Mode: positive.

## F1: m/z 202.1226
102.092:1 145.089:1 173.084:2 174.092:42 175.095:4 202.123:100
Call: Tentatively 6-ethoxy-2,4-dimethylquinoline, CCOc1ccc2nc(C)cc(C)c2c1 (C13H15NO, [M+H]+). Likely class: Quinolines and derivatives. Retention 10.4 min.
Possible structures for C13H15NO [M+H]+ (probability): 6-ethoxy-2,4-dimethylquinoline, CCOc1ccc2nc(C)cc(C)c2c1 67%; none of these 33%
Annotated peaks: 202.123 C13H16NO+ (precursor); 174.092 C11H12NO+

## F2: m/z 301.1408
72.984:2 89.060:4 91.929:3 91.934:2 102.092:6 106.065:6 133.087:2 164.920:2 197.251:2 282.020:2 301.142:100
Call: Low-mass fragments fit 106.065 C7H8N+, 89.060 C4H9O2+. Possible markers: 89.060 (polyethylene glycol unit). No formula scored well. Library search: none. Retention 10.6 min.

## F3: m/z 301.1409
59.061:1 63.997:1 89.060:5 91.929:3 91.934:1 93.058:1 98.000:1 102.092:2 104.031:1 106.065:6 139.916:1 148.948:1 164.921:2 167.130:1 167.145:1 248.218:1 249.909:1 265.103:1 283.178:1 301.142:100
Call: Low-mass fragments fit 167.145 C11H19O+, 106.065 C7H8N+, 89.060 C4H9O2+, 59.061 C2H7N2+. Possible markers: 89.060 (polyethylene glycol unit). No formula scored well. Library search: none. Retention 10.4 min.

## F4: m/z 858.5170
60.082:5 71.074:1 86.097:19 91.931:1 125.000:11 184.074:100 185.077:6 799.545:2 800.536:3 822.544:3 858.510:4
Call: Low-mass fragments fit 86.097 C5H12N+, 60.082 C3H10N+. No formula scored well. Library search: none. Retention 10.4 min.

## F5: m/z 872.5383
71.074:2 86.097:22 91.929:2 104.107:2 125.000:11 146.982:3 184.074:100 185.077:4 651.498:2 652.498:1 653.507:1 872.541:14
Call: Ion formula probably C47H80NNaO10P+. This ion alone may not settle the call. Retention 10.4 min.
Annotated peaks: 872.541 C47H80NNaO10P+ (precursor); 86.097 C5H12N+

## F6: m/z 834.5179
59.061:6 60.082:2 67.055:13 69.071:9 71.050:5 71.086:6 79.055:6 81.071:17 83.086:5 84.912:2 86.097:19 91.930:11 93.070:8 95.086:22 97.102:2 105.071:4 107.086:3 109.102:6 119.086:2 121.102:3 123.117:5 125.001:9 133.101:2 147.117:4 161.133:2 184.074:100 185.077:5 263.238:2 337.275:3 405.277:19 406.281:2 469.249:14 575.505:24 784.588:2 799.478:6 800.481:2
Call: Low-mass fragments fit 109.102 C8H13+, 95.086 C7H11+, 93.070 C7H9+, 86.097 C5H12N+, 81.071 C6H9+, 79.055 C6H7+, 71.086 C5H11+, 69.071 C5H9+, 67.055 C5H7+, 59.061 C2H7N2+. No formula scored well. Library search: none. Retention 10.5 min.

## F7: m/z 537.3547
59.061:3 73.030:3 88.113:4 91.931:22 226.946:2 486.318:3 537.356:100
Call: Ion formula probably C29H54KO6+. This ion alone may not settle the call. Retention 10.6 min.

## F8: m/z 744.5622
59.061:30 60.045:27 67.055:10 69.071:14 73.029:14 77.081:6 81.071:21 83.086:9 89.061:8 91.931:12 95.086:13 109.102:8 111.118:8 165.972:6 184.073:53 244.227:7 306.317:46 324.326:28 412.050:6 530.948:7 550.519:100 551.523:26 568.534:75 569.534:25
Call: Losses from the precursor: C6H8O6 to 568.534. Low-mass fragments fit 111.118 C8H15+, 109.102 C8H13+, 95.086 C7H11+, 89.061 C4H9O2+, 83.086 C6H11+, 81.071 C6H9+, 73.029 C3H5O2+, 69.071 C5H9+, 67.055 C5H7+, 60.045 C2H6NO+, 59.061 C2H7N2+. No formula scored well. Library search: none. Retention 10.3 min.

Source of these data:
Sample origin: Homo sapiens
MS platform: Q-Exactive
Preparation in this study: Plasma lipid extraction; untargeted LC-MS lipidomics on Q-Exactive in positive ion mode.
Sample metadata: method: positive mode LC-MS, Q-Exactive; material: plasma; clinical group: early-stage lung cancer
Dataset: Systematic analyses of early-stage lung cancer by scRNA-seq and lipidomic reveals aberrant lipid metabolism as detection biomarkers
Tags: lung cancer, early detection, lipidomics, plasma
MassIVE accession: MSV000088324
